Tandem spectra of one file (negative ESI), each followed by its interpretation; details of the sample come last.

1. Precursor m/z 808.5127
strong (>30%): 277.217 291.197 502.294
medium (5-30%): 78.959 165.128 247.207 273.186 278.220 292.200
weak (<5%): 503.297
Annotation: Best ion formula, uncertain: C44H75NO10P-. Collision energy 27.5.
Fragment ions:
502.294 = C25H45NO7P-
291.197 = C18H27O3-
277.217 = C18H29O2-
273.186 = C18H25O2-
247.207 = C17H27O-
165.128 = C11H17O-
78.959 = O3P-

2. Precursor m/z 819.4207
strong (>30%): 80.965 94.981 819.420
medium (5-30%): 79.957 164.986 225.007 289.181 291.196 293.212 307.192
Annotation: No confident match or formula. Collision energy 27.5.

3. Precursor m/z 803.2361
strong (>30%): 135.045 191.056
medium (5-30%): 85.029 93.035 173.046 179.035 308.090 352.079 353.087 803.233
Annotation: Best ion formula, uncertain: C38H43O19-. Class: Organooxygen compounds. Collision energy 27.5.
Fragment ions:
803.233 = precursor
353.087 = C16H17O9-
191.056 = C7H11O6-
179.035 = C9H7O4-
173.046 = C7H9O5-
135.045 = C8H7O2-
93.035 = C6H5O-
85.029 = C4H5O2-

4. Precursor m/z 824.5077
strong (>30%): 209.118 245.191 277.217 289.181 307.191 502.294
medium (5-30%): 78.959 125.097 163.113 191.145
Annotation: Likely formula C44H76NO11P ([M-H]-, ion C44H75NO11P-). Class: Glycerophospholipids. Collision energy 27.5.
Fragment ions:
502.294 = C25H45NO7P-
307.191 = C18H27O4-
289.181 = C18H25O3-
277.217 = C18H29O2-
245.191 = C17H25O-
209.118 = C12H17O3-
191.145 = C13H19O-
163.113 = C11H15O-
125.097 = C8H13O-
78.959 = O3P-
Structure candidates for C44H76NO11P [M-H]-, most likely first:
CCC=CCC=CCC=CCCCCCCCC(=O)OCC(COP(=O)([O-])OCC[N+](C)(C)C)OC(=O)CC=CCC1C(O)CC(O)C1C=CC(O)CCCCC (0.10)
CCC=CCC=CCC=CCCCCCCCC(=O)OC(COC(=O)CC=CCC1C(O)CC(O)C1C=CC(O)CCCCC)COP(=O)([O-])OCC[N+](C)(C)C (0.04)
other (0.86)

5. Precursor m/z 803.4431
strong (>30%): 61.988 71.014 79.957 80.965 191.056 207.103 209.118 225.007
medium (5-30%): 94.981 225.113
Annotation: Best ion formula, uncertain: C40H67O16-. Collision energy 27.5.

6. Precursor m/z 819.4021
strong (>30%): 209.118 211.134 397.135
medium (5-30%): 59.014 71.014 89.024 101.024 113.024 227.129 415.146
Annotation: Low-mass fragments fit 113.024 C5H5O3-, 101.024 C4H5O3-, 89.024 C3H5O3-, 71.014 C3H3O2-, 59.014 C2H3O2-. Collision energy 27.5.

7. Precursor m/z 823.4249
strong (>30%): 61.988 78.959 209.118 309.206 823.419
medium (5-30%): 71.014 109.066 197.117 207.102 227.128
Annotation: Low-mass fragments fit 109.066 C7H9O-, 71.014 C3H3O2-. Collision energy 27.5.

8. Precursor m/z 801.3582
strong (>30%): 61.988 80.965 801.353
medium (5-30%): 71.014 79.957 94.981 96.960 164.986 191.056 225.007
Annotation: Low-mass fragments fit 71.014 C3H3O2-. Collision energy 27.5.

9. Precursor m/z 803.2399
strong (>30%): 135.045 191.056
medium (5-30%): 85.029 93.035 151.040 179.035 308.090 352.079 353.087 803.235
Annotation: Best ion formula, uncertain: C38H43O19-. Class: Organooxygen compounds. Collision energy 27.5.
Fragment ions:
803.235 = precursor
352.079 = C16H16O9-•
308.090 = C15H16O7-•
191.056 = C7H11O6-
179.035 = C9H7O4-
151.040 = C8H7O3-
135.045 = C8H7O2-
93.035 = C6H5O-
85.029 = C4H5O2-

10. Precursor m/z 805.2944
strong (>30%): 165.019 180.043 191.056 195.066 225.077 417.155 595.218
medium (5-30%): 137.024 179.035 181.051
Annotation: [M-H]- of C39H50O18; a weak lead is COc1cc(C(O)C(CO)Oc2c(OC)cc(C3OCC4C(c5cc(OC)c(OC6OC(CO)C(O)C(O)C6O)c(OC)c5)OCC34)cc2OC)cc(OC)c1O or something close to it. Class: Lignan glycosides. Collision energy 27.5.
Fragment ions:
595.218 = C32H35O11-
417.155 = C22H25O8-
225.077 = C11H13O5-
195.066 = C10H11O4-
191.056 = C7H11O6-
181.051 = C9H9O4-
180.043 = C9H8O4-•
179.035 = C9H7O4-
165.019 = C8H5O4-
137.024 = C7H5O3-

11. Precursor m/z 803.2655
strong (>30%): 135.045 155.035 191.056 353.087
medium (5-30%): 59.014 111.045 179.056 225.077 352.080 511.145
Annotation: Low-mass fragments fit 111.045 C6H7O2-, 59.014 C2H3O2-. Collision energy 27.5.

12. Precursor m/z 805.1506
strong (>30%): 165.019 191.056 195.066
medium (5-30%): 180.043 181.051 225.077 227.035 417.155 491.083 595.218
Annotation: No confident match or formula. Collision energy 27.5.

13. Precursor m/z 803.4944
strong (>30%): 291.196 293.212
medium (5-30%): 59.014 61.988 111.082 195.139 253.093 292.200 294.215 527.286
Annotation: Best ion formula, uncertain: C45H71O12-. Collision energy 27.5.
Fragment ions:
527.286 = C27H43O10-
293.212 = C18H29O3-
291.196 = C18H27O3-
253.093 = C9H17O8-
195.139 = C12H19O2-
111.082 = C7H11O-
59.014 = C2H3O2-

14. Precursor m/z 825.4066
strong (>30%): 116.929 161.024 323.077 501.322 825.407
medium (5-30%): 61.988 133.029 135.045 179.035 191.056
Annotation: Best ion formula, uncertain: C45H61O14-. Collision energy 27.5.
Fragment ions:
825.407 = precursor
501.322 = C30H45O6-
323.077 = C15H15O8-
191.056 = C7H11O6-
179.035 = C9H7O4-
161.024 = C9H5O3-
135.045 = C8H7O2-
133.029 = C8H5O2-

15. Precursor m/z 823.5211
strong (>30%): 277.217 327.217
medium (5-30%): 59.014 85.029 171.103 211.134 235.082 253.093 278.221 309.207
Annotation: Low-mass fragments fit 85.029 C4H5O2-, 59.014 C2H3O2-. Collision energy 27.5.

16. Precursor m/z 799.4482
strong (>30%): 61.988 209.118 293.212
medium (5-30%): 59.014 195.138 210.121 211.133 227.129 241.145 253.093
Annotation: Low-mass fragments fit 59.014 C2H3O2-. Collision energy 27.5.

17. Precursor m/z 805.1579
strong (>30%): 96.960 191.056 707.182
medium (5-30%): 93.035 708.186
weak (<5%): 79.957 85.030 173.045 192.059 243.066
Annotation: Neutral losses: H3PO4 to 707.182. Low-mass fragments fit 93.035 C6H5O-. Collision energy 27.5.

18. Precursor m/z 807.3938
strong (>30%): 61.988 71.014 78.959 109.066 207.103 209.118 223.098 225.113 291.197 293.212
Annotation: Low-mass fragments fit 109.066 C7H9O-, 71.014 C3H3O2-. Collision energy 27.5.

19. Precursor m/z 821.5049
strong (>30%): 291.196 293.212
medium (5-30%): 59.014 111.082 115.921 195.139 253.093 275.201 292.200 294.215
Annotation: Low-mass fragments fit 111.082 C7H11O-, 59.014 C2H3O2-. Collision energy 27.5.

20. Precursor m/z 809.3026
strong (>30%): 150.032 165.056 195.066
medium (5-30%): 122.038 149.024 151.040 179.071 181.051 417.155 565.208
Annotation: [M-H]- of C42H50O16; a weak lead is COc1cc(C(O)C(CO)Oc2c(OC)cc(C3OCC4C(c5cc(OC)c(OC(CO)C(O)c6ccc(O)c(OC)c6)c(OC)c5)OCC34)cc2OC)ccc1O or something close to it. Collision energy 27.5.
Fragment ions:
565.208 = C31H33O10-
417.155 = C22H25O8-
195.066 = C10H11O4-
181.051 = C9H9O4-
179.071 = C10H11O3-
165.056 = C9H9O3-
151.040 = C8H7O3-
150.032 = C8H6O3-•
149.024 = C8H5O3-
122.038 = C7H6O2-•
Structure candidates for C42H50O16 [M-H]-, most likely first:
COc1cc(C(O)C(CO)Oc2c(OC)cc(C3OCC4C(c5cc(OC)c(OC(CO)C(O)c6ccc(O)c(OC)c6)c(OC)c5)OCC34)cc2OC)ccc1O (0.17)
COc1cc(C(O)C(CO)Oc2ccc(C(O)C(CO)Oc3c(OC)cc(C4OCC5C(c6cc(OC)c(O)c(OC)c6)OCC45)cc3OC)cc2OC)ccc1O (0.08)
COc1cc(C(O)C(CO)Oc2c(OC)cc(C3OCC4C(c5cc(OC)c(OC(CO)C(O)c6cccc(O)c6OC)c(OC)c5)OCC34)cc2OC)ccc1O (0.03)
other (0.72)

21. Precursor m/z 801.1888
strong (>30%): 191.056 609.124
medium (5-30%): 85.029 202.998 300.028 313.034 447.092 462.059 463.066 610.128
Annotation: Best ion formula, uncertain: C37H37O20-. Collision energy 27.5.
Fragment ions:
609.124 = C30H25O14-
462.059 = C24H14O10-•
191.056 = C7H11O6-
85.029 = C4H5O2-

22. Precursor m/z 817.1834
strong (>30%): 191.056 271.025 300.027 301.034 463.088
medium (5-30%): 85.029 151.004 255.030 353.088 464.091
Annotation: Best ion formula, uncertain: C37H37O21-. Collision energy 27.5.
Fragment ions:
463.088 = C21H19O12-
353.088 = C16H17O9-
300.027 = C15H8O7-•
191.056 = C7H11O6-
85.029 = C4H5O2-

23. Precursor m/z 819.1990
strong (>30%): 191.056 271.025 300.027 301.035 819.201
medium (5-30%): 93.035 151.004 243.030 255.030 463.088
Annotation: Likely formula C37H40O21 ([M-H]-, ion C37H39O21-). Collision energy 27.5.
Fragment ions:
819.201 = precursor
463.088 = C21H19O12-
300.027 = C15H8O7-•
243.030 = C13H7O5-
191.056 = C7H11O6-
93.035 = C6H5O-

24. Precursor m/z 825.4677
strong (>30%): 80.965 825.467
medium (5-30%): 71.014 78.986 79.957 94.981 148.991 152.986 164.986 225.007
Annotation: Best ion formula, uncertain: C40H73O15S-. Collision energy 27.5.
Fragment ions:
825.467 = precursor
225.007 = C6H9O7S-
164.986 = C4H5O5S-
152.986 = C3H5O5S-
148.991 = C4H5O4S-
94.981 = CH3O3S-
80.965 = HO3S-
78.986 = CH3O2S-
71.014 = C3H3O2-

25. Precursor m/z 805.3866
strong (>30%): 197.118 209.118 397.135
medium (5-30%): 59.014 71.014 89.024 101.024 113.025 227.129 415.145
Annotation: Low-mass fragments fit 113.025 C5H5O3-, 101.024 C4H5O3-, 89.024 C3H5O3-, 71.014 C3H3O2-, 59.014 C2H3O2-. Collision energy 27.5.

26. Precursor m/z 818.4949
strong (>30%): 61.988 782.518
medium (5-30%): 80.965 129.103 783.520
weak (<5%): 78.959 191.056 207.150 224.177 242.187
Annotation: Neutral losses: HCl to 782.518. Low-mass fragments fit 129.103 C6H13N2O-. Collision energy 27.5.

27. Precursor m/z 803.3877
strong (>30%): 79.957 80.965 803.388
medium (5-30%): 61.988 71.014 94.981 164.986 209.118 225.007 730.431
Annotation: Low-mass fragments fit 71.014 C3H3O2-. Collision energy 27.5.

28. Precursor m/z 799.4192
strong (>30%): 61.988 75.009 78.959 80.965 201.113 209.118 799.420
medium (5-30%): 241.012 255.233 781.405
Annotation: Low-mass fragments fit 75.009 C2H3O3-. Collision energy 27.5.

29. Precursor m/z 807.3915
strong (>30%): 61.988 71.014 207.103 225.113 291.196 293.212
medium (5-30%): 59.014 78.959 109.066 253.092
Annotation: Low-mass fragments fit 109.066 C7H9O-, 71.014 C3H3O2-, 59.014 C2H3O2-. Collision energy 27.5.

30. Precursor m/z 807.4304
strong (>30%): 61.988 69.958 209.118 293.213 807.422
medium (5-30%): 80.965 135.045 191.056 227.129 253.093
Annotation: No confident match or formula. Collision energy 27.5.

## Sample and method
Species named by the depositors: Nyssa sinensis
Mass spectrometer: Q Exactive
Title: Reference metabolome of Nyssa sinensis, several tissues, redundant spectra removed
